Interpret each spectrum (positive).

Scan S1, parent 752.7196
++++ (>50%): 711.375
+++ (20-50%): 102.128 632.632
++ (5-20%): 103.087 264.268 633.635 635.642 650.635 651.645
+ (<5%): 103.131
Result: Low-mass fragments fit 103.087 C4H11N2O+, 102.128 C6H16N+. No confident formula. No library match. Retention 8.9 min.

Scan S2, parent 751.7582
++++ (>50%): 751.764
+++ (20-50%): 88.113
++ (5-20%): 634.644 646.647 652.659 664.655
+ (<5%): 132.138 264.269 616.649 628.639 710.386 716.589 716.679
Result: Low-mass fragments fit 132.138 C7H18NO+, 88.113 C5H14N+. Formula candidates: C48H99N2O3+ (score 0.08, explains 62%). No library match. Retention 9.1 min.

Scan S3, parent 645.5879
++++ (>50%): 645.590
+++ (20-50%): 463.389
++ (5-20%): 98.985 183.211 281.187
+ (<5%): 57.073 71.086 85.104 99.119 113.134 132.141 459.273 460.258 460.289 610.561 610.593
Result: C39H82O4P+; most likely C39H81O4P as [M+H]+. No structure assigned. Class: Organic phosphoric acids and derivatives. A better scan would help confirm this. Confidence 0.82. Retention 9.1 min.
Ranked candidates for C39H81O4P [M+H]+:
  tritridecyl phosphate, CCCCCCCCCCCCCOP(=O)(OCCCCCCCCCCCCC)OCCCCCCCCCCCCC 0.10
  tris(11-methyldodecyl) phosphate, CC(C)CCCCCCCCCCOP(=O)(OCCCCCCCCCCC(C)C)OCCCCCCCCCCC(C)C 0.09
  tris(10,10-dimethylundecyl) phosphate, CC(C)(C)CCCCCCCCCOP(=O)(OCCCCCCCCCC(C)(C)C)OCCCCCCCCCC(C)(C)C 0.09
  tris(2,3,3-trimethyldecan-2-yl) phosphate, CCCCCCCC(C)(C)C(C)(C)OP(=O)(OC(C)(C)C(C)(C)CCCCCCC)OC(C)(C)C(C)(C)CCCCCCC 0.03
  not listed 0.69
Assigned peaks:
  645.590: C39H82O4P+ precursor
  463.389: C26H56O4P+
  281.187: C13H30O4P+
  183.211: C13H27+
  98.985: H4O4P+
  71.086: C5H11+

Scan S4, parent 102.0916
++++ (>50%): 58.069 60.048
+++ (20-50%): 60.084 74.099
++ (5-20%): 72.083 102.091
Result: Tentative composition C5H12NO+. Retention 9.5 min.

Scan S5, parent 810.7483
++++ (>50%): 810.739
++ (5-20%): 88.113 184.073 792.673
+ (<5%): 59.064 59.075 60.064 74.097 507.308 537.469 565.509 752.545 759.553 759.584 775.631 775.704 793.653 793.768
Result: Low-mass fragments fit 88.113 C5H14N+, 74.097 C4H12N+. No confident formula. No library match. Retention 9.8 min.

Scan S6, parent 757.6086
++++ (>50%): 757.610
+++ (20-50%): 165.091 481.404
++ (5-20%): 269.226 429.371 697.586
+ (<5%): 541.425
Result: Neutral losses: C2H4O2 to 697.586. Formula candidates: C51H81O4+ (score 0.16, explains 100%). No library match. Retention 9.8 min.

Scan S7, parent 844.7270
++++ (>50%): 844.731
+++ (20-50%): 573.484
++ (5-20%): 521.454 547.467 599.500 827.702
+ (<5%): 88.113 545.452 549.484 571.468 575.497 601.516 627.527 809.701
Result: Tentative composition C53H96NO6+. The selected precursor is its M+2 isotope peak. Confidence 0.63. Retention 9.9 min.

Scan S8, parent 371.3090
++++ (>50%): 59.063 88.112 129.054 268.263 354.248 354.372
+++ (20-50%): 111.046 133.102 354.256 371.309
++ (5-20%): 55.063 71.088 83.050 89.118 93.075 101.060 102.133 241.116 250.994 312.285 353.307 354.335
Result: Low-mass fragments fit 133.102 C10H13+, 88.112 C5H14N+, 83.050 C5H7O+. No confident formula. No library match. Retention 10.0 min.

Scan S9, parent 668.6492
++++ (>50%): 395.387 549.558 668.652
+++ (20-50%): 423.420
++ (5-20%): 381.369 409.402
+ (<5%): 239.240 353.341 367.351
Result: Formula candidates: C42H86NO4+ (score 0.30, explains 66%). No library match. Retention 10.1 min.

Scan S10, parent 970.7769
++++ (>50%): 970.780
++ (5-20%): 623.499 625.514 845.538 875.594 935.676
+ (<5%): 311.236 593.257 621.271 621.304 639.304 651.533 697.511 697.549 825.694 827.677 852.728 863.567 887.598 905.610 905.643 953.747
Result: Ion formula C63H104NO6+; adduct and structure open. Retention 10.1 min.

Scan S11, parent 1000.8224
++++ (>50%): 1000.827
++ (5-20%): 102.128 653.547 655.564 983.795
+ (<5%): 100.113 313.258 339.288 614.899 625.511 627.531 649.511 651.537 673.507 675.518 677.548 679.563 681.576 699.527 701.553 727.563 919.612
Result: Neutral losses: NH3 to 983.795. Low-mass fragments fit 102.128 C6H16N+, 100.113 C6H14N+. No confident formula. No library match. Retention 10.4 min.

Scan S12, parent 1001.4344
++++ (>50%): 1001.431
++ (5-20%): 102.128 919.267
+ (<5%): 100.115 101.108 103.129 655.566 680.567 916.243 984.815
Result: Low-mass fragments fit 102.128 C6H16N+, 101.108 C5H13N2+. No confident formula. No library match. Retention 10.4 min.

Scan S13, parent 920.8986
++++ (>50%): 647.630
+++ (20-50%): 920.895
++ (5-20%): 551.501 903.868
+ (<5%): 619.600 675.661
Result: Tentative composition C59H118NO5+. Retention 11.6 min.
Assigned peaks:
  920.895: C59H118NO5+ precursor
  903.868: C59H115O5+ (NH3 lost)
  675.661: C45H87O3+
  647.630: C43H83O3+
  619.600: C41H79O3+
  551.501: C35H67O4+

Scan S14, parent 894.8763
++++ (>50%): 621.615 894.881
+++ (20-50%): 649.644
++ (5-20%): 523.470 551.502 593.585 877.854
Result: Tentative composition C57H116NO5+. Retention 11.7 min.
Assigned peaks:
  894.881: C57H116NO5+ precursor
  877.854: C57H113O5+ (NH3 lost)
  649.644: C43H85O3+
  621.615: C41H81O3+
  593.585: C39H77O3+

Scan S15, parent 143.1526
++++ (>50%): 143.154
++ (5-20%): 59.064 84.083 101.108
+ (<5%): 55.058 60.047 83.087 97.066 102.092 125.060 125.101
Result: C8H19N2+; most likely C8H18N2 as [M+H]+. No structure assigned. Retention 11.8 min.

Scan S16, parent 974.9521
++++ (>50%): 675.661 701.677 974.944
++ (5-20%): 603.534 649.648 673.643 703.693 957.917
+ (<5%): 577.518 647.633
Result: Tentative composition C63H124NO5+. Retention 12.0 min.
Assigned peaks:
  974.944: C63H124NO5+ precursor
  957.917: C63H121O5+ (NH3 lost)
  703.693: C47H91O3+
  701.677: C47H89O3+
  675.661: C45H87O3+
  673.643: C45H85O3+
  649.648: C43H85O3+
  647.633: C43H83O3+
  577.518: C37H69O4+

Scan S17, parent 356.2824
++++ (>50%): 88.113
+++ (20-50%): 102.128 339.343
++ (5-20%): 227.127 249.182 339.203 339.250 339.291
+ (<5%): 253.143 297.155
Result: Low-mass fragments fit 102.128 C6H16N+, 88.113 C5H14N+. No confident formula. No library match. Retention 12.3 min.

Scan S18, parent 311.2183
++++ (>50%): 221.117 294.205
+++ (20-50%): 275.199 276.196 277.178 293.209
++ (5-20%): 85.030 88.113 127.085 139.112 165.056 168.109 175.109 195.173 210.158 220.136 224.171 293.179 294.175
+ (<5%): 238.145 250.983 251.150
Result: Neutral losses: H2O to 293.209, 2 H2O to 275.199. Low-mass fragments fit 88.113 C5H14N+. No confident formula. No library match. Retention 12.5 min.

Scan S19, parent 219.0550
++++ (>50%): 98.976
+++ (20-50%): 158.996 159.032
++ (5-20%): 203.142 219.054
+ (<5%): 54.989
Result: Reads as metal adduct ion. Confidence 0.60. Retention 12.5 min.

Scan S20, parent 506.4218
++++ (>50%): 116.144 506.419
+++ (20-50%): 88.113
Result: Low-mass fragments fit 116.144 C7H18N+, 88.113 C5H14N+. Formula candidates: C31H56NO4+ (score 0.32, explains 86%). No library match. Retention 13.0 min.

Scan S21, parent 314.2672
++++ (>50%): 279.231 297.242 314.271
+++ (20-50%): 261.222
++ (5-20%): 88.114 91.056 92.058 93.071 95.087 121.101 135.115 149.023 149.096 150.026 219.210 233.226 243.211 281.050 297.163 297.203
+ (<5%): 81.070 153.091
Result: C18H36NO3+; most likely C18H32O3 as [M+NH4]+. No structure assigned. Confidence 0.85. Retention 13.7 min.
Assigned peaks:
  314.271: C18H36NO3+ precursor
  297.242: C18H33O3+ (NH3 lost)
  279.231: C18H31O2+ (H2O + NH3 lost)
  261.222: C18H29O+ (2 H2O + NH3 lost)
  243.211: C18H27+ (H9NO3 lost)
  233.226: C17H29+ (CH7NO3 lost)
  219.210: C16H27+ (C2H9NO3 lost)
  153.091: C9H13O2+
  149.096: C10H13O+
  135.115: C10H15+
  121.101: C9H13+
  93.071: C7H9+
  81.070: C6H9+

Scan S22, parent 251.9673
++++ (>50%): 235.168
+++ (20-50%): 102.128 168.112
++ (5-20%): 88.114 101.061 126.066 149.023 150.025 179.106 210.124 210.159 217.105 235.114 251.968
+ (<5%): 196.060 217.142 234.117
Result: No confident formula. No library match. Retention 13.8 min.

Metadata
Species: Homo sapiens
Genotype: scrambled shRNA control
Strain: GSC 8-11
Material: cultured cells
Project: Metabolomics Workbench ST000819 - GNPS - Looking for changes in lipid levels with knock out of ACADM (shACADM) (part II)
